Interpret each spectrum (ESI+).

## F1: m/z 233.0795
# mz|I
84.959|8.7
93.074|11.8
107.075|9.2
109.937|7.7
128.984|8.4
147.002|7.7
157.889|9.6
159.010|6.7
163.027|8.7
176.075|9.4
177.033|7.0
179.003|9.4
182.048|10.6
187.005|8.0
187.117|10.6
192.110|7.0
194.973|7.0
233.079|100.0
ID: Tentative composition C11H14NaO4+. A better scan would help confirm this. It comes off at 300 s.

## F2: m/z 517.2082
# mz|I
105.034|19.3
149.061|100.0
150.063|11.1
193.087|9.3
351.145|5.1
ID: Likely formula C27H32O10 ([M+H]+, ion C27H33O10+). Class: Benzene and substituted derivatives. It comes off at 306 s.
Peak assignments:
351.145: C18H23O7+ (loss of C9H10O3)
193.087: C11H13O3+
149.061: C9H9O2+
105.034: C7H5O+
Possible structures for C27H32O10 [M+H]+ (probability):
0.15 O=C(CCCC(=O)OCCOCCOC(=O)c1ccccc1)OCCOCCOC(=O)c1ccccc1 (in silico)
0.03 CC(C)(C(=O)OCCOCCOC(=O)c1ccccc1)C(=O)OCCOCCOC(=O)c1ccccc1 (in silico)
0.82 not listed

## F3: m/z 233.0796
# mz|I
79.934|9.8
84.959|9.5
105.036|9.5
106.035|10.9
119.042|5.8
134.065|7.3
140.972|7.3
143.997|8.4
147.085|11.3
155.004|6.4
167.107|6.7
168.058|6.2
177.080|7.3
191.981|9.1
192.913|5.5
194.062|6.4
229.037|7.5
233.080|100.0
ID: Tentative composition C11H14NaO4+. A better scan would help confirm this. It comes off at 301 s.

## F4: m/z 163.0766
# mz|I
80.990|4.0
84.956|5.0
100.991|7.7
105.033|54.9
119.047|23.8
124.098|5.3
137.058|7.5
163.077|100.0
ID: Ion formula C10H11O2+; adduct and structure open. A better scan would help confirm this. It comes off at 304 s.
Peak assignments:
163.077: C10H11O2+ (precursor)
105.033: C7H5O+ (loss of C3H6O)
Possible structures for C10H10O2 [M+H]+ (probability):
0.12 Benzoylacetone, CC(=O)CC(=O)c1ccccc1
0.88 not listed

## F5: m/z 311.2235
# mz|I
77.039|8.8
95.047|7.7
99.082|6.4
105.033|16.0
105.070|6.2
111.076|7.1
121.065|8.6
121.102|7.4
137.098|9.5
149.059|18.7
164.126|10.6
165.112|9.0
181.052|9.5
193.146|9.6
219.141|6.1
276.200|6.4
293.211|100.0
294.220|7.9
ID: Tentative composition C18H31O4+. It comes off at 298 s.
Peak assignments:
293.211: C18H29O3+ (loss of H2O)
165.112: C7H17O4+ (loss of C11H14)
149.059: C9H9O2+ (loss of C9H22O2)
121.102: C9H13+ (loss of C9H18O4)
121.065: C8H9O+ (loss of C10H22O3)
105.070: C8H9+
105.033: C7H5O+
77.039: C6H5+

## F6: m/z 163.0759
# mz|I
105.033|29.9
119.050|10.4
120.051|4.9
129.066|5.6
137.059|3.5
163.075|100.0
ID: Ion formula C10H11O2+; adduct and structure open. A better scan would help confirm this. It comes off at 301 s.

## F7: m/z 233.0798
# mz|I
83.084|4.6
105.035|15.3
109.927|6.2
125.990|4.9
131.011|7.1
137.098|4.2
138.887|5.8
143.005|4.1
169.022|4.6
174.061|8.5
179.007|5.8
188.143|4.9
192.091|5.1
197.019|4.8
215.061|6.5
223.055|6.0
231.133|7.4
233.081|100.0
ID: Tentative composition C11H14NaO4+. A better scan would help confirm this. It comes off at 299 s.

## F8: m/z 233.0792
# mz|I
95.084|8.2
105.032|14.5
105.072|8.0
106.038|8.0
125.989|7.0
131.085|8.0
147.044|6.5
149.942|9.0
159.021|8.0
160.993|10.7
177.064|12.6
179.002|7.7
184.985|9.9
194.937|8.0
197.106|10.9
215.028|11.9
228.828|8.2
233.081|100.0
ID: Tentative composition C11H14NaO4+. A better scan would help confirm this. It comes off at 302 s.

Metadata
Source: Homo sapiens
MS platform: maXis
Preparation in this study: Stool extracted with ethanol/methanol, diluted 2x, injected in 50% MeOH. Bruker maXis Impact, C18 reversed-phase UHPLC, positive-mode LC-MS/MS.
Run details: treatment: antibiotic use within <1 month; clinical group: vaginal birth; extract: 90% EtOH; material: stool
Title: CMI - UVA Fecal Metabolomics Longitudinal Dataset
